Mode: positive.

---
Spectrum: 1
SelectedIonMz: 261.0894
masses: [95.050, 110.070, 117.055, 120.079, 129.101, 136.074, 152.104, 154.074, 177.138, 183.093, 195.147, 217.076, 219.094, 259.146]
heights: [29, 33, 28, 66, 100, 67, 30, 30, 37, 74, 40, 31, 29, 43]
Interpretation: Small ions: 95.050 C6H7O+. Formula candidates: C10H17N2O4S+, score 0.17. Retention time: 4.4 min.

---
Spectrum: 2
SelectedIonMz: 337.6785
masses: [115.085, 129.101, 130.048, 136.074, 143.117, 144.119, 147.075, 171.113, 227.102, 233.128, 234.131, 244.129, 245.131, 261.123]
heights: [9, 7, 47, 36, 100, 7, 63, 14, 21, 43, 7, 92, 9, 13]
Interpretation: Small ions: 115.085 C5H11N2O+. Retention time: 3.8 min.

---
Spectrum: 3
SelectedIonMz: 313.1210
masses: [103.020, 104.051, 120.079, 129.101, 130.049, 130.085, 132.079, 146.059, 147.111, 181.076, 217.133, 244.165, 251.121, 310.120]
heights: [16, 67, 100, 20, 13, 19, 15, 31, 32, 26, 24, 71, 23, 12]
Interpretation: Tentative composition C14H21N2O4S+. This spectrum alone may not be enough to confirm it. Retention time: 4.1 min.
Possible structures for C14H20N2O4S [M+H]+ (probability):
- Methionyl-tyrosine, CSCCC(N)C(=O)NC(Cc1ccc(O)cc1)C(=O)O: 0.39
- something else: 0.61
Peak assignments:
- m/z 103.020 C4H7OS+
- m/z 104.051 C4H10NS+
- m/z 120.079 C8H10N+
- m/z 129.101 C6H13N2O+
- m/z 130.049 C5H8NO3+
- m/z 130.085 C6H12NO2+
- m/z 132.079 C9H10N+
- m/z 146.059 C9H8NO+
- m/z 147.111 C6H15N2O2+
- m/z 181.076 C9H13N2S+
- m/z 251.121 C13H19N2OS+ (CH2O3 lost)

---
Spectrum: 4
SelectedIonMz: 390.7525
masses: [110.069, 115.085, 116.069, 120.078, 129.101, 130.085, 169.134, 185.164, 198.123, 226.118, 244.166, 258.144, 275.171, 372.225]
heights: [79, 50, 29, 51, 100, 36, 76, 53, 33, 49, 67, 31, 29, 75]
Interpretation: Small ions: 169.134 C9H17N2O+, 116.069 C5H10NO2+, 115.085 C5H11N2O+. Retention time: 4.0 min.

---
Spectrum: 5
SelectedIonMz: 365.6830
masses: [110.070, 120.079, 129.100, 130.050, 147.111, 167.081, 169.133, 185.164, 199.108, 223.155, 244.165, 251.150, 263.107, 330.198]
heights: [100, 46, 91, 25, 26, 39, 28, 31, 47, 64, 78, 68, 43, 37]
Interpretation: Not annotated. Retention time: 4.3 min.

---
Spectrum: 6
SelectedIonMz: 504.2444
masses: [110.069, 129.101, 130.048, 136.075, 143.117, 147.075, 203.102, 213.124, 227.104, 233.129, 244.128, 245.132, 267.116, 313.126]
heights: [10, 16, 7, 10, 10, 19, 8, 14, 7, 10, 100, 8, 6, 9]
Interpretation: Likely formula C24H33N5O7 ([M+H]+, ion C24H34N5O7+). This scan alone may not settle the call. Retention time: 3.9 min.
Possible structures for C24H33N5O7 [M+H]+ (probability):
- NC(=O)CCC(NC(=O)C1CCCN1C(=O)C(Cc1ccc(O)cc1)NC(=O)C1CCCN1)C(=O)O (in silico): 0.19
- something else: 0.81
Peak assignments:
- m/z 110.069 C5H8N3+
- m/z 129.101 C6H13N2O+
- m/z 130.048 C5H8NO3+
- m/z 136.075 C8H10NO+
- m/z 143.117 C7H15N2O+
- m/z 147.075 C5H11N2O3+
- m/z 203.102 C8H15N2O4+
- m/z 227.104 C15H15O2+
- m/z 233.129 C18H17+

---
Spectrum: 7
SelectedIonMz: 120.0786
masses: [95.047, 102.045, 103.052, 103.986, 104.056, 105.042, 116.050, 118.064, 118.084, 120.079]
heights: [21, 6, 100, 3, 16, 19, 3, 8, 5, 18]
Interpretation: Losses from the precursor: NH3 to 103.052. Retention time: 4.3 min.

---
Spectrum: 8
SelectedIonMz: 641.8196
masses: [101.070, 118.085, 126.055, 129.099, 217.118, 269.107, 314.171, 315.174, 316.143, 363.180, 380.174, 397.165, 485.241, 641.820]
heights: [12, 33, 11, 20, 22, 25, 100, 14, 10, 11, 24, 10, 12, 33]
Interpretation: Small ions: 118.085 C5H12NO2+, 101.070 C4H9N2O+. Retention time: 3.7 min.

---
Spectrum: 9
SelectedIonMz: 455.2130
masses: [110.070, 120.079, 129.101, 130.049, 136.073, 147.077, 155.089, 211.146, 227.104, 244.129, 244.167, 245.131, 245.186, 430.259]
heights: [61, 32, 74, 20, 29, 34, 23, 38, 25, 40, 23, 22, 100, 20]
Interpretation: Likely formula C20H32N4O9 ([M+H-H2O]+, ion C20H31N4O8+). This scan alone may not settle the call. Retention time: 4.0 min.
Possible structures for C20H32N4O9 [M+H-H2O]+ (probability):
- CC(C)C(NC(=O)C(CCC(=O)O)NC(=O)C1CCCN1C(=O)C(N)CCC(=O)O)C(=O)O (in silico): 0.11
- something else: 0.89
Peak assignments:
- m/z 110.070 C5H8N3+
- m/z 120.079 C8H10N+
- m/z 129.101 C6H13N2O+
- m/z 130.049 C5H8NO3+
- m/z 155.089 C6H11N4O+
- m/z 211.146 C16H19+
- m/z 227.104 C15H15O2+
- m/z 244.167 C16H22NO+

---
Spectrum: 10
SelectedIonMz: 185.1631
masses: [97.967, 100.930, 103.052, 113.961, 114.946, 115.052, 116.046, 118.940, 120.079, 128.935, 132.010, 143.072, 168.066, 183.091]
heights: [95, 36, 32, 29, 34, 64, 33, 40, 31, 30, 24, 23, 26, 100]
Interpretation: Tentative composition C10H21N2O+. This scan alone may not settle the call. Much of the strong signal is not assigned to this ion. Retention time: 4.5 min.

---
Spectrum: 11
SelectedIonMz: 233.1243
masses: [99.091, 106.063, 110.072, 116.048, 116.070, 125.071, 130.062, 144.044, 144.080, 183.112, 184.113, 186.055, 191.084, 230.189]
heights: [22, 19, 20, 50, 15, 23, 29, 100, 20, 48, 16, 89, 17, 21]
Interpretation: Small ions: 116.070 C5H10NO2+, 99.091 C5H11N2+. Retention time: 4.2 min.

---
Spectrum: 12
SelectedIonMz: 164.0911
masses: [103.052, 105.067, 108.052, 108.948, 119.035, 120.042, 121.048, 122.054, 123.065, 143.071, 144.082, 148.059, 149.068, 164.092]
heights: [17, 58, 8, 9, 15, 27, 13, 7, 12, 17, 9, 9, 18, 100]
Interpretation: Tentative composition C7H10N5+. Retention time: 4.3 min.

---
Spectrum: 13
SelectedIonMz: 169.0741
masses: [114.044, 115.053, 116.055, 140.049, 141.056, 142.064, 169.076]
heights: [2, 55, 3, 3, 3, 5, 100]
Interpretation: [M+H]+ of C11H8N2; best candidate, uncertain: Norharman, c1ccc2c(c1)[nH]c1cnccc12. Class: Indoles and derivatives. Retention time: 3.7 min.
Possible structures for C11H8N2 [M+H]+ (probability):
- Norharman, c1ccc2c(c1)[nH]c1cnccc12: 0.59
- 5-Carboline, c1ccc2c(c1)[nH]c1ccncc12: 0.05
- something else: 0.36
Peak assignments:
- m/z 115.053 C9H7+ (C2H2N2 lost)
- m/z 140.049 C10H6N+ (CH3N lost)
- m/z 142.064 C10H8N+ (HCN lost)
- m/z 169.076 precursor

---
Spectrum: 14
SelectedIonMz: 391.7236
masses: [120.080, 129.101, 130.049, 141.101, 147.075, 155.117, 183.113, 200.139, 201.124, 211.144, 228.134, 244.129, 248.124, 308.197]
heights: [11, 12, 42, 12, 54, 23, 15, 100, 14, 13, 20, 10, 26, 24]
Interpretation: No annotation. Retention time: 4.5 min.

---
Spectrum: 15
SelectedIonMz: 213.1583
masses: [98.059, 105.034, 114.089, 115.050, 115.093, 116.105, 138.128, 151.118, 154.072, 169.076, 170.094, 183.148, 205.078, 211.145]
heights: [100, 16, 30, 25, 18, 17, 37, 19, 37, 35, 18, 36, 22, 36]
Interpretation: Tentative composition C11H21N2O2+. This scan alone may not settle the call. Retention time: 4.5 min.
Peak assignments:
- m/z 98.059 C5H8NO+
- m/z 105.034 C7H5O+
- m/z 114.089 C6H12NO+ (C5H9NO lost)
- m/z 115.050 C4H7N2O2+ (C7H14 lost)
- m/z 116.105 C6H14NO+ (C5H7NO lost)
- m/z 138.128 C9H16N+ (C2H5NO2 lost)
- m/z 183.148 C10H19N2O+ (CH2O lost)

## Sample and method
Organism: Xenorhabdus
Instrument: impact
Preparation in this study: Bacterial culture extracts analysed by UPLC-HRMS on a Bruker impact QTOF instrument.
Title: Xenorhabdus Photorhabdus GoetheUni
Keywords: Xenorhabdus, Photorhabus
MassIVE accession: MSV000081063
